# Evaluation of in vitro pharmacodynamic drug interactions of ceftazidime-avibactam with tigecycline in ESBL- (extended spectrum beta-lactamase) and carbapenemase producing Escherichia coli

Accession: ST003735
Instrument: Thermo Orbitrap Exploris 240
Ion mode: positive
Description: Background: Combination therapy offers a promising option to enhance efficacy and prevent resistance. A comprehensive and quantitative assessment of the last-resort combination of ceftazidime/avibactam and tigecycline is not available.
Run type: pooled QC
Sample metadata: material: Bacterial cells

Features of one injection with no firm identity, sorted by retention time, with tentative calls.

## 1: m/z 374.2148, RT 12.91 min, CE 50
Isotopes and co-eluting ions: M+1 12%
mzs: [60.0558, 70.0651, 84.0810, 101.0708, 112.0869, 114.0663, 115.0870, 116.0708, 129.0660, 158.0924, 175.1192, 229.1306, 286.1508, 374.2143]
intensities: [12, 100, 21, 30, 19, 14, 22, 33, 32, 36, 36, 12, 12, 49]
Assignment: Likely formula C14H27N7O5 ([M+H]+, ion C14H28N7O5+). Likely class: Polypeptides.
Peak formulas, by exact mass: 70.0651: C4H8N+; 84.0810: C5H10N+; 101.0708: C4H9N2O+; 112.0869: C5H10N3+; 114.0663: C4H8N3O+; 115.0870: C5H11N2O+; 116.0708: C5H10NO2+; 129.0660: C5H9N2O2+; 158.0924: C6H12N3O2+; 175.1192: C6H15N4O2+; 286.1508: C11H20N5O4+; 374.2143: precursor

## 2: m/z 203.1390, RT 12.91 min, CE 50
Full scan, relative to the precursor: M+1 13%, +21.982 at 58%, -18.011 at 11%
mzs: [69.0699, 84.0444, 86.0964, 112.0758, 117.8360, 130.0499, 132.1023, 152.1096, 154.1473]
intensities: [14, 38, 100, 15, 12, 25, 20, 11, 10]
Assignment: Likely formula C9H18N2O3 ([M+H]+, ion C9H19N2O3+). Likely class: Carboxylic acids and derivatives.
Peak formulas, by exact mass: 69.0699: C5H9+; 84.0444: C4H6NO+; 86.0964: C5H12N+; 112.0758: C6H10NO+; 130.0499: C5H8NO3+; 132.1023: C6H14NO2+

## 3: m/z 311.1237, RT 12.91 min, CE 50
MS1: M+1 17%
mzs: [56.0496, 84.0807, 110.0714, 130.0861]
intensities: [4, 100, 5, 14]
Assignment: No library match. Ranked ion formulas (unconfirmed): C14H19N2O6+ (66% of fragment height). The first would be C14H18N2O6 as [M+H]+. Under C14H19N2O6+: assigned ions: 130.0861 C6H12NO2+, 84.0807 C5H10N+, 56.0496 C3H6N+.

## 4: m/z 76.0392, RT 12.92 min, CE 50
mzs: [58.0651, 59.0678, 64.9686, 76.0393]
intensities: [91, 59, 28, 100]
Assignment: Best ion formula, uncertain: C2H6NO2+. Much of the strong signal is not assigned to this ion.

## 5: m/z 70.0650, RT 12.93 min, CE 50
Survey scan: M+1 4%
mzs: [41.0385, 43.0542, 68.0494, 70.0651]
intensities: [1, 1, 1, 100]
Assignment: The ion is C4H8N+.
Peak formulas, by exact mass: 41.0385: C3H5+; 43.0542: C3H7+; 70.0651: precursor

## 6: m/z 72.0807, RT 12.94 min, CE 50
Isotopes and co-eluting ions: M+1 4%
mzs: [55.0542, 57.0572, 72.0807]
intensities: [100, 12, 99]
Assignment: The ion is C4H10N+. Possibly formed in the source.
Peak formulas, by exact mass: 55.0542: C4H7+; 72.0807: precursor

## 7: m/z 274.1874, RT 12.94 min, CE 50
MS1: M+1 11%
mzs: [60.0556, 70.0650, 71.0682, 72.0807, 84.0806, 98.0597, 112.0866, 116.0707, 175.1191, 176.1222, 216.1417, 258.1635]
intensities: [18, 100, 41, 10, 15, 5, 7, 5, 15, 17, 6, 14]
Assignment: Likely formula C11H23N5O3 ([M+H]+, ion C11H24N5O3+). Likely class: Carboxylic acids and derivatives.
Peak formulas, by exact mass: 70.0650: C4H8N+; 72.0807: C4H10N+; 84.0806: C5H10N+; 98.0597: C5H8NO+; 112.0866: C5H10N3+; 116.0707: C5H10NO2+; 175.1191: C6H15N4O2+

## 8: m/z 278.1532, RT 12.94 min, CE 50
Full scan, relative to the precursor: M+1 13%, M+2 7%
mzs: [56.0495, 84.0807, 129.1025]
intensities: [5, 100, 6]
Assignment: [M+H]+ of C11H23N3O3S; a weak lead is Lys-Met, CSCCC(NC(=O)C(N)CCCCN)C(=O)O or something close to it. Likely class: Carboxylic acids and derivatives.
Peak formulas, by exact mass: 56.0495: C3H6N+; 84.0807: C5H10N+; 129.1025: C6H13N2O+
Chance of each structure for C11H23N3O3S [M+H]+: Lys-Met, CSCCC(NC(=O)C(N)CCCCN)C(=O)O (34%); methionyllysine, CSCCC(N)C(=O)NC(CCCCN)C(=O)O (5%); other (61%)

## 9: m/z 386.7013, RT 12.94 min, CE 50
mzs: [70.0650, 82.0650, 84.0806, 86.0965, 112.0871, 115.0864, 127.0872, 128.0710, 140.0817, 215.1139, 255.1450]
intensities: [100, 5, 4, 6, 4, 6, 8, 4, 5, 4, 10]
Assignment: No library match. No formula scored well. By mass alone: 140.0817 C6H10N3O+, 115.0864 C5H11N2O+, 86.0965 C5H12N+, 70.0650 C4H8N+. Often a marker: 70.0650 (proline immonium); isomers are possible. The spectrum may be mixed.

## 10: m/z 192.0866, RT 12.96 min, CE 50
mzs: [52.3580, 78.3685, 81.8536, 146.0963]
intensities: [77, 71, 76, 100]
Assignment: The ion is C7H14NO5+. A better scan would help confirm this. Much of the strong signal is not assigned to this ion.

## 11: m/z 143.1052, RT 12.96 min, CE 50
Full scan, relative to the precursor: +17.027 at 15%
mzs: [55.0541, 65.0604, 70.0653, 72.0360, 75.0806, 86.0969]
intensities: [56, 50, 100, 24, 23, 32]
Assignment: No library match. No formula scored well. By mass alone: 75.0806 C4H11O+, 70.0653 C4H8N+, 55.0541 C4H7+. Often a marker: 70.0653 (proline immonium); isomers are possible.

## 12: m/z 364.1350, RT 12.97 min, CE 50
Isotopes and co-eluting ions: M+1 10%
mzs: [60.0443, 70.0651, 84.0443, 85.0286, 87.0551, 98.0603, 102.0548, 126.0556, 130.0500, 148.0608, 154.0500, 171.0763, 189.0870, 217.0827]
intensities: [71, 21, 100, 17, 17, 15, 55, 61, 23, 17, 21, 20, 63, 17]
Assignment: [M+H]+ of C13H21N3O9; a weak lead is Ser-Glu-Glu, NC(CO)C(=O)NC(CCC(=O)O)C(=O)NC(CCC(=O)O)C(=O)O or something close to it.
Peak formulas, by exact mass: 60.0443: C2H6NO+; 70.0651: C4H8N+; 84.0443: C4H6NO+; 85.0286: C4H5O2+; 87.0551: C3H7N2O+; 98.0603: C5H8NO+; 102.0548: C4H8NO2+; 126.0556: C6H8NO2+; 130.0500: C5H8NO3+; 148.0608: C5H10NO4+; 154.0500: C7H8NO3+; 171.0763: C7H11N2O3+; 189.0870: C7H13N2O4+; 217.0827: C8H13N2O5+
Chance of each structure for C13H21N3O9 [M+H]+: Ser-Glu-Glu, NC(CO)C(=O)NC(CCC(=O)O)C(=O)NC(CCC(=O)O)C(=O)O (62%); other (38%)

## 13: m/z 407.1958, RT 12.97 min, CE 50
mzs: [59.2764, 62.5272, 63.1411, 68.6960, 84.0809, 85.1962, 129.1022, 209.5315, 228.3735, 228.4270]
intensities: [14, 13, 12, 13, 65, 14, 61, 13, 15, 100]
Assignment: The ion is C16H31N4O6S+. Much of the strong signal is not assigned to this ion.

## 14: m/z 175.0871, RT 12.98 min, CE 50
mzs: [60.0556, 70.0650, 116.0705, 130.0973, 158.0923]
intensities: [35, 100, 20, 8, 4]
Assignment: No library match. No formula scored well. The spectrum may be mixed.

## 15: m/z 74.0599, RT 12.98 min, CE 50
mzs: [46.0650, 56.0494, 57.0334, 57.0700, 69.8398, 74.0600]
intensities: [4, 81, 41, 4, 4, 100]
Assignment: Likely formula C3H7NO ([M+H]+, ion C3H8NO+).
Peak formulas, by exact mass: 46.0650: C2H8N+; 56.0494: C3H6N+; 57.0334: C3H5O+; 74.0600: precursor
Chance of each structure for C3H7NO [M+H]+: Aminoacetone, CC(=O)CN (39%); Propanamide, CCC(N)=O (9%); 2-aminoprop-2-en-1-ol, C=C(N)CO (3%); other (49%)
